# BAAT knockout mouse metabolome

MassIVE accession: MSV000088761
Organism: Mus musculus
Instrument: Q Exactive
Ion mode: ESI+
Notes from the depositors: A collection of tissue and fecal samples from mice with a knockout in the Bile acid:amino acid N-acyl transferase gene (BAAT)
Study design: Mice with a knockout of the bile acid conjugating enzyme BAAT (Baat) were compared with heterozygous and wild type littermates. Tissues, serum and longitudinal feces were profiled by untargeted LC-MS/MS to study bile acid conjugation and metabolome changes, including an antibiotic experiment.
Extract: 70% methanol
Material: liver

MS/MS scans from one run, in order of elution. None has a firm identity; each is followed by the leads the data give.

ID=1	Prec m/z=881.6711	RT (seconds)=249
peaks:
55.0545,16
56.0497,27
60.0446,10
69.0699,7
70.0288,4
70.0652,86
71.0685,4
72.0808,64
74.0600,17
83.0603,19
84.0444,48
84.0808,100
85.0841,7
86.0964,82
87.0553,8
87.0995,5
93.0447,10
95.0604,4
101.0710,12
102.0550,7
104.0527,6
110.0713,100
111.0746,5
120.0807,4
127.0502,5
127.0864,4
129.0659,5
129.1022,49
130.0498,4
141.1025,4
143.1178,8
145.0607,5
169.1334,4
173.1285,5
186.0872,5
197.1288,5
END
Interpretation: By mass alone: 173.1285 C8H17N2O2+, 145.0607 C5H9N2O3+, 143.1178 C7H15N2O+, 110.0713 C5H8N3+, 102.0550 C4H8NO2+, 101.0710 C4H9N2O+, 93.0447 C5H5N2+, 87.0553 C3H7N2O+, 86.0964 C5H12N+, 84.0808 C5H10N+, 84.0444 C4H6NO+, 83.0603 C4H7N2+, 74.0600 C3H8NO+, 72.0808 C4H10N+, 70.0652 C4H8N+, 69.0699 C5H9+, 60.0446 C2H6NO+, 56.0497 C3H6N+, 55.0545 C4H7+. Possible markers: 110.0713 (histidine immonium), 86.0964 (leucine or isoleucine immonium), 84.0808 (lysine or pipecolate immonium).

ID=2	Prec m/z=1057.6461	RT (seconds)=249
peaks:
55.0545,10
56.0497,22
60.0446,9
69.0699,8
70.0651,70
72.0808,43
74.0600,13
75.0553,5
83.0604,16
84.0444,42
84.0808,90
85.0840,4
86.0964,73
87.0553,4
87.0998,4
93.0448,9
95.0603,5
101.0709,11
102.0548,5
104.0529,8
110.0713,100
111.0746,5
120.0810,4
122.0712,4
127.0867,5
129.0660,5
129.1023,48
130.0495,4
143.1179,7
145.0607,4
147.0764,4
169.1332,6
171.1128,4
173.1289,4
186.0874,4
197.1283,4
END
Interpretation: By mass alone: 169.1332 C9H17N2O+, 143.1179 C7H15N2O+, 129.0660 C5H9N2O2+, 110.0713 C5H8N3+, 102.0548 C4H8NO2+, 101.0709 C4H9N2O+, 93.0448 C5H5N2+, 86.0964 C5H12N+, 84.0808 C5H10N+, 84.0444 C4H6NO+, 83.0604 C4H7N2+, 75.0553 C2H7N2O+, 74.0600 C3H8NO+, 72.0808 C4H10N+, 70.0651 C4H8N+, 69.0699 C5H9+, 60.0446 C2H6NO+, 56.0497 C3H6N+, 55.0545 C4H7+. Possible markers: 110.0713 (histidine immonium), 86.0964 (leucine or isoleucine immonium), 84.0808 (lysine or pipecolate immonium).

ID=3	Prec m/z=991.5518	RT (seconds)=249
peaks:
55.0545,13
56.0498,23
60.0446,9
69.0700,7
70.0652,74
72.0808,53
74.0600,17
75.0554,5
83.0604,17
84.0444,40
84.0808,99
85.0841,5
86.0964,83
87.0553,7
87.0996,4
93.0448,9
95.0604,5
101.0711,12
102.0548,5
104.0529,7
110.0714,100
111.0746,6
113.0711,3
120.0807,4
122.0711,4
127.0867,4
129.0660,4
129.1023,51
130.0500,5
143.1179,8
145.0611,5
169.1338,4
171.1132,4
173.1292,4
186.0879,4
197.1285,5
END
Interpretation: By mass alone: 145.0611 C5H9N2O3+, 143.1179 C7H15N2O+, 110.0714 C5H8N3+, 101.0711 C4H9N2O+, 95.0604 C5H7N2+, 93.0448 C5H5N2+, 87.0553 C3H7N2O+, 86.0964 C5H12N+, 84.0808 C5H10N+, 84.0444 C4H6NO+, 83.0604 C4H7N2+, 75.0554 C2H7N2O+, 74.0600 C3H8NO+, 72.0808 C4H10N+, 70.0652 C4H8N+, 69.0700 C5H9+, 60.0446 C2H6NO+, 56.0498 C3H6N+, 55.0545 C4H7+. Possible markers: 110.0714 (histidine immonium), 86.0964 (leucine or isoleucine immonium), 84.0808 (lysine or pipecolate immonium).

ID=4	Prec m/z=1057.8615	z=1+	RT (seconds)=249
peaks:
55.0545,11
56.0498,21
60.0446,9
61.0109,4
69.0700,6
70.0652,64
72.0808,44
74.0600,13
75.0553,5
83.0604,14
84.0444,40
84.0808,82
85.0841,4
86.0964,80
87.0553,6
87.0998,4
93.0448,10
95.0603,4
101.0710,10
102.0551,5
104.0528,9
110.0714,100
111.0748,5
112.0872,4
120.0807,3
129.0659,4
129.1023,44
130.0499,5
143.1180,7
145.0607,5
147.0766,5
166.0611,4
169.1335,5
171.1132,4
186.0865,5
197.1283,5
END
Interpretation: By mass alone: 169.1335 C9H17N2O+, 143.1180 C7H15N2O+, 130.0499 C5H8NO3+, 110.0714 C5H8N3+, 102.0551 C4H8NO2+, 101.0710 C4H9N2O+, 93.0448 C5H5N2+, 87.0553 C3H7N2O+, 86.0964 C5H12N+, 84.0808 C5H10N+, 84.0444 C4H6NO+, 83.0604 C4H7N2+, 74.0600 C3H8NO+, 72.0808 C4H10N+, 70.0652 C4H8N+, 69.0700 C5H9+, 60.0446 C2H6NO+, 56.0498 C3H6N+, 55.0545 C4H7+. Possible markers: 110.0714 (histidine immonium), 86.0964 (leucine or isoleucine immonium), 84.0808 (lysine or pipecolate immonium).

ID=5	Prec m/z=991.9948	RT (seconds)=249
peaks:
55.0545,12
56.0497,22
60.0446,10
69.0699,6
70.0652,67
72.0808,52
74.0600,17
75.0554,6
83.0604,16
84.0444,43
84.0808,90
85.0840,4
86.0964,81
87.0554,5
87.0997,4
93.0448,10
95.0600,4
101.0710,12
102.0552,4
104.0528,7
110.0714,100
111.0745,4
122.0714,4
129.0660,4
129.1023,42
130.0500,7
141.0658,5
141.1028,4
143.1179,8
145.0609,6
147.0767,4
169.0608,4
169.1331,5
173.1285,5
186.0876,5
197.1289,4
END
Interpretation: By mass alone: 145.0609 C5H9N2O3+, 143.1179 C7H15N2O+, 130.0500 C5H8NO3+, 110.0714 C5H8N3+, 101.0710 C4H9N2O+, 93.0448 C5H5N2+, 86.0964 C5H12N+, 84.0808 C5H10N+, 84.0444 C4H6NO+, 83.0604 C4H7N2+, 75.0554 C2H7N2O+, 74.0600 C3H8NO+, 72.0808 C4H10N+, 70.0652 C4H8N+, 69.0699 C5H9+, 60.0446 C2H6NO+, 56.0497 C3H6N+, 55.0545 C4H7+. Possible markers: 110.0714 (histidine immonium), 86.0964 (leucine or isoleucine immonium), 84.0808 (lysine or pipecolate immonium).

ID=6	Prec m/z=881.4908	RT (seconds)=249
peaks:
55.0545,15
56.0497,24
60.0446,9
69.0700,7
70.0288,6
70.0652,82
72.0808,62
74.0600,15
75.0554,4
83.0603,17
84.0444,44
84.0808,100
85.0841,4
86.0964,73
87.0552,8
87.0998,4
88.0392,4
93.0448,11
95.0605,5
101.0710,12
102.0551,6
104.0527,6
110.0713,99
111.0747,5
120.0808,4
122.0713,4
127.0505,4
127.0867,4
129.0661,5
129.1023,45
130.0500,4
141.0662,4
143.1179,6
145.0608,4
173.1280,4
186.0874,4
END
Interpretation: By mass alone: 143.1179 C7H15N2O+, 110.0713 C5H8N3+, 102.0551 C4H8NO2+, 101.0710 C4H9N2O+, 93.0448 C5H5N2+, 87.0552 C3H7N2O+, 86.0964 C5H12N+, 84.0808 C5H10N+, 84.0444 C4H6NO+, 83.0603 C4H7N2+, 74.0600 C3H8NO+, 72.0808 C4H10N+, 70.0652 C4H8N+, 70.0288 C3H4NO+, 69.0700 C5H9+, 60.0446 C2H6NO+, 56.0497 C3H6N+, 55.0545 C4H7+. Possible markers: 110.0713 (histidine immonium), 86.0964 (leucine or isoleucine immonium), 84.0808 (lysine or pipecolate immonium).

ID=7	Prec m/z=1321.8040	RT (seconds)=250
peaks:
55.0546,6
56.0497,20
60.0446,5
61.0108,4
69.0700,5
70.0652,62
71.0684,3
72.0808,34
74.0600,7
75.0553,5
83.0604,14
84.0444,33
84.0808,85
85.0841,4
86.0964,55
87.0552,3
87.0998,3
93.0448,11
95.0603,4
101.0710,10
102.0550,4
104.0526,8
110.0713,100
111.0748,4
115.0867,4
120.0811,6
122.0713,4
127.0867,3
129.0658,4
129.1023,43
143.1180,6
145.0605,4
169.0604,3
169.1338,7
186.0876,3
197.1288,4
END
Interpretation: By mass alone: 169.1338 C9H17N2O+, 143.1180 C7H15N2O+, 110.0713 C5H8N3+, 101.0710 C4H9N2O+, 93.0448 C5H5N2+, 86.0964 C5H12N+, 84.0808 C5H10N+, 84.0444 C4H6NO+, 83.0604 C4H7N2+, 74.0600 C3H8NO+, 72.0808 C4H10N+, 70.0652 C4H8N+, 60.0446 C2H6NO+, 56.0497 C3H6N+, 55.0546 C4H7+. Possible markers: 110.0713 (histidine immonium), 86.0964 (leucine or isoleucine immonium), 84.0808 (lysine or pipecolate immonium).

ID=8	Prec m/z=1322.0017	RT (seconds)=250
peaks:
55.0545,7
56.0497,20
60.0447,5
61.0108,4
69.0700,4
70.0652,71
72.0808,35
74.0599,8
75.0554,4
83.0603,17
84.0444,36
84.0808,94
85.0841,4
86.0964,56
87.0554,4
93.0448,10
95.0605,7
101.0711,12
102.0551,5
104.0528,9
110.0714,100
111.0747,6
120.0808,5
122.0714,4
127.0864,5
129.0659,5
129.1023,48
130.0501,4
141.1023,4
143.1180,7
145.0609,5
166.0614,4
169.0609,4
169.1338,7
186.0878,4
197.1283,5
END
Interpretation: By mass alone: 169.1338 C9H17N2O+, 145.0609 C5H9N2O3+, 143.1180 C7H15N2O+, 110.0714 C5H8N3+, 102.0551 C4H8NO2+, 101.0711 C4H9N2O+, 95.0605 C5H7N2+, 93.0448 C5H5N2+, 86.0964 C5H12N+, 84.0808 C5H10N+, 84.0444 C4H6NO+, 83.0603 C4H7N2+, 74.0599 C3H8NO+, 72.0808 C4H10N+, 70.0652 C4H8N+, 60.0447 C2H6NO+, 56.0497 C3H6N+, 55.0545 C4H7+. Possible markers: 110.0714 (histidine immonium), 86.0964 (leucine or isoleucine immonium), 84.0808 (lysine or pipecolate immonium).

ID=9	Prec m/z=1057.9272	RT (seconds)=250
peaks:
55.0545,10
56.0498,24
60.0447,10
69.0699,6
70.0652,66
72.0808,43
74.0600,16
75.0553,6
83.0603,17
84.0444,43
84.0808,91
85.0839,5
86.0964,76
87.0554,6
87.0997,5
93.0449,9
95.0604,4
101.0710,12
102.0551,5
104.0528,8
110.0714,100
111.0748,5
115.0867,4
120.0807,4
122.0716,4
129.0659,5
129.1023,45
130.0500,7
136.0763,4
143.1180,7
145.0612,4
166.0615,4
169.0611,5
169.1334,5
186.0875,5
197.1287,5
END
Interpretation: By mass alone: 169.1334 C9H17N2O+, 169.0611 C7H9N2O3+, 143.1180 C7H15N2O+, 130.0500 C5H8NO3+, 110.0714 C5H8N3+, 101.0710 C4H9N2O+, 93.0449 C5H5N2+, 87.0554 C3H7N2O+, 86.0964 C5H12N+, 84.0808 C5H10N+, 84.0444 C4H6NO+, 83.0603 C4H7N2+, 75.0553 C2H7N2O+, 74.0600 C3H8NO+, 72.0808 C4H10N+, 70.0652 C4H8N+, 69.0699 C5H9+, 60.0447 C2H6NO+, 56.0498 C3H6N+, 55.0545 C4H7+. Possible markers: 110.0714 (histidine immonium), 86.0964 (leucine or isoleucine immonium), 84.0808 (lysine or pipecolate immonium).

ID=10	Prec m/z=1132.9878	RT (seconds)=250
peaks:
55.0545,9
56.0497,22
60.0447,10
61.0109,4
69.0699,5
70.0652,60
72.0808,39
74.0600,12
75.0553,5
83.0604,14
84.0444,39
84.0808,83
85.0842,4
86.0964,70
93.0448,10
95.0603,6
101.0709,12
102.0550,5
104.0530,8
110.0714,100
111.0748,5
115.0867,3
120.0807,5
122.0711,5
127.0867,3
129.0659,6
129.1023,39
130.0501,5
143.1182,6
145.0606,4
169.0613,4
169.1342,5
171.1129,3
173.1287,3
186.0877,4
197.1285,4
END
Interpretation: By mass alone: 143.1182 C7H15N2O+, 129.0659 C5H9N2O2+, 110.0714 C5H8N3+, 102.0550 C4H8NO2+, 101.0709 C4H9N2O+, 95.0603 C5H7N2+, 93.0448 C5H5N2+, 86.0964 C5H12N+, 84.0808 C5H10N+, 84.0444 C4H6NO+, 83.0604 C4H7N2+, 74.0600 C3H8NO+, 72.0808 C4H10N+, 70.0652 C4H8N+, 60.0447 C2H6NO+, 56.0497 C3H6N+, 55.0545 C4H7+. Possible markers: 110.0714 (histidine immonium), 86.0964 (leucine or isoleucine immonium), 84.0808 (lysine or pipecolate immonium).

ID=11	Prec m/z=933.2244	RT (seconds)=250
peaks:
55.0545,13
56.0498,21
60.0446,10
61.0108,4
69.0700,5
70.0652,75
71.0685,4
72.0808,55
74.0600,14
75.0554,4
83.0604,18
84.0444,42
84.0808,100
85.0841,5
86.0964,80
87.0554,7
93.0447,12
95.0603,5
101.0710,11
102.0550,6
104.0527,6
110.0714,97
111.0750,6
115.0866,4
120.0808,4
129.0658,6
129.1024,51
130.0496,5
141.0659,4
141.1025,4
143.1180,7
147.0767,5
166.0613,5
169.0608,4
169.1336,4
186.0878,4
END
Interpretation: By mass alone: 143.1180 C7H15N2O+, 129.0658 C5H9N2O2+, 110.0714 C5H8N3+, 102.0550 C4H8NO2+, 101.0710 C4H9N2O+, 95.0603 C5H7N2+, 93.0447 C5H5N2+, 87.0554 C3H7N2O+, 86.0964 C5H12N+, 84.0808 C5H10N+, 84.0444 C4H6NO+, 83.0604 C4H7N2+, 74.0600 C3H8NO+, 72.0808 C4H10N+, 70.0652 C4H8N+, 69.0700 C5H9+, 60.0446 C2H6NO+, 56.0498 C3H6N+, 55.0545 C4H7+. Possible markers: 110.0714 (histidine immonium), 86.0964 (leucine or isoleucine immonium), 84.0808 (lysine or pipecolate immonium).

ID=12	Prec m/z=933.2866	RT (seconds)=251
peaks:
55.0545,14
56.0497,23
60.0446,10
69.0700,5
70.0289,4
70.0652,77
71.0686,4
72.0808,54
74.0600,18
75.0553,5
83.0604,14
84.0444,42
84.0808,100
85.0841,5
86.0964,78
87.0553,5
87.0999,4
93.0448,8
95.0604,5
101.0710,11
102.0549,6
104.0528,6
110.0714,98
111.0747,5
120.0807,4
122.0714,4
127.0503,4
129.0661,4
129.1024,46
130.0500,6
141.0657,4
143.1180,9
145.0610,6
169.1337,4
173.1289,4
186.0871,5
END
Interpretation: By mass alone: 145.0610 C5H9N2O3+, 143.1180 C7H15N2O+, 130.0500 C5H8NO3+, 110.0714 C5H8N3+, 102.0549 C4H8NO2+, 101.0710 C4H9N2O+, 93.0448 C5H5N2+, 86.0964 C5H12N+, 84.0808 C5H10N+, 84.0444 C4H6NO+, 83.0604 C4H7N2+, 74.0600 C3H8NO+, 72.0808 C4H10N+, 70.0652 C4H8N+, 69.0700 C5H9+, 60.0446 C2H6NO+, 56.0497 C3H6N+, 55.0545 C4H7+. Possible markers: 110.0714 (histidine immonium), 86.0964 (leucine or isoleucine immonium), 84.0808 (lysine or pipecolate immonium).

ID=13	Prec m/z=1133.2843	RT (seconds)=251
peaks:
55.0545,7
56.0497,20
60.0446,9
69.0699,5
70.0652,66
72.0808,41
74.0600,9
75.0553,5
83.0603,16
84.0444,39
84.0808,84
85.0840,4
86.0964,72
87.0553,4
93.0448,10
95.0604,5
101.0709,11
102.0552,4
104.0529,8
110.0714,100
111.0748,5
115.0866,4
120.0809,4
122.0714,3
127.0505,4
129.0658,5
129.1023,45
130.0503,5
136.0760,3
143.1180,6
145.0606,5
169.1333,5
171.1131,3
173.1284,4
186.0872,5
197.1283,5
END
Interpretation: By mass alone: 143.1180 C7H15N2O+, 130.0503 C5H8NO3+, 129.0658 C5H9N2O2+, 110.0714 C5H8N3+, 101.0709 C4H9N2O+, 93.0448 C5H5N2+, 86.0964 C5H12N+, 84.0808 C5H10N+, 84.0444 C4H6NO+, 83.0603 C4H7N2+, 75.0553 C2H7N2O+, 74.0600 C3H8NO+, 72.0808 C4H10N+, 70.0652 C4H8N+, 69.0699 C5H9+, 60.0446 C2H6NO+, 56.0497 C3H6N+, 55.0545 C4H7+. Possible markers: 110.0714 (histidine immonium), 86.0964 (leucine or isoleucine immonium), 84.0808 (lysine or pipecolate immonium).

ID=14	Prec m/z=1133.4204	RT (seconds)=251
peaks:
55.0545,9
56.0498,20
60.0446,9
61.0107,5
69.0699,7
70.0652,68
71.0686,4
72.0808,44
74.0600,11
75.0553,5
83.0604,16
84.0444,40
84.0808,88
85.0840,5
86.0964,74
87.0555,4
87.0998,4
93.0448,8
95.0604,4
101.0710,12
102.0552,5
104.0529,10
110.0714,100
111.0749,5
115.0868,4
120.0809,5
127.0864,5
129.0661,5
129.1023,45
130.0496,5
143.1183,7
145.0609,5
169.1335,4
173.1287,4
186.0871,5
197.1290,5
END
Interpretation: By mass alone: 143.1183 C7H15N2O+, 110.0714 C5H8N3+, 101.0710 C4H9N2O+, 93.0448 C5H5N2+, 86.0964 C5H12N+, 84.0808 C5H10N+, 84.0444 C4H6NO+, 83.0604 C4H7N2+, 75.0553 C2H7N2O+, 74.0600 C3H8NO+, 72.0808 C4H10N+, 70.0652 C4H8N+, 69.0699 C5H9+, 60.0446 C2H6NO+, 56.0498 C3H6N+, 55.0545 C4H7+. Possible markers: 110.0714 (histidine immonium), 86.0964 (leucine or isoleucine immonium), 84.0808 (lysine or pipecolate immonium).

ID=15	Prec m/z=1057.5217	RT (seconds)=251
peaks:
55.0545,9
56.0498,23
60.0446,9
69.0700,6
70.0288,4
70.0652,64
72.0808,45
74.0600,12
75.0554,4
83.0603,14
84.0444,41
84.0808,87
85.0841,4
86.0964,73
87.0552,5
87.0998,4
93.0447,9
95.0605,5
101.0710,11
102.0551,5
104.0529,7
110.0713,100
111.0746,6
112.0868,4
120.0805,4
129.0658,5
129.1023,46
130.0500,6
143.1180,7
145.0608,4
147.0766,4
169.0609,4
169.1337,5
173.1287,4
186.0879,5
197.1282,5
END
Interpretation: By mass alone: 169.1337 C9H17N2O+, 143.1180 C7H15N2O+, 130.0500 C5H8NO3+, 129.0658 C5H9N2O2+, 110.0713 C5H8N3+, 102.0551 C4H8NO2+, 101.0710 C4H9N2O+, 93.0447 C5H5N2+, 86.0964 C5H12N+, 84.0808 C5H10N+, 84.0444 C4H6NO+, 83.0603 C4H7N2+, 74.0600 C3H8NO+, 72.0808 C4H10N+, 70.0652 C4H8N+, 69.0700 C5H9+, 60.0446 C2H6NO+, 56.0498 C3H6N+, 55.0545 C4H7+. Possible markers: 110.0713 (histidine immonium), 86.0964 (leucine or isoleucine immonium), 84.0808 (lysine or pipecolate immonium).

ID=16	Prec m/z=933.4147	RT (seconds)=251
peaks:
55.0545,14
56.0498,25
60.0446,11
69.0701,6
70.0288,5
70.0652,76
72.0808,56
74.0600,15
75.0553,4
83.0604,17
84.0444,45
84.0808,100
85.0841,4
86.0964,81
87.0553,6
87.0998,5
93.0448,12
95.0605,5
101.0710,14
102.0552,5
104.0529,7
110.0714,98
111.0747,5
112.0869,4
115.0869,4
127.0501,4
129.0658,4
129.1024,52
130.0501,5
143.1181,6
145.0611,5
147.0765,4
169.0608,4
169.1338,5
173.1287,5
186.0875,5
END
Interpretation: By mass alone: 173.1287 C8H17N2O2+, 169.1338 C9H17N2O+, 143.1181 C7H15N2O+, 110.0714 C5H8N3+, 102.0552 C4H8NO2+, 101.0710 C4H9N2O+, 93.0448 C5H5N2+, 87.0553 C3H7N2O+, 86.0964 C5H12N+, 84.0808 C5H10N+, 84.0444 C4H6NO+, 83.0604 C4H7N2+, 74.0600 C3H8NO+, 72.0808 C4H10N+, 70.0652 C4H8N+, 69.0701 C5H9+, 60.0446 C2H6NO+, 56.0498 C3H6N+, 55.0545 C4H7+. Possible markers: 110.0714 (histidine immonium), 86.0964 (leucine or isoleucine immonium), 84.0808 (lysine or pipecolate immonium).
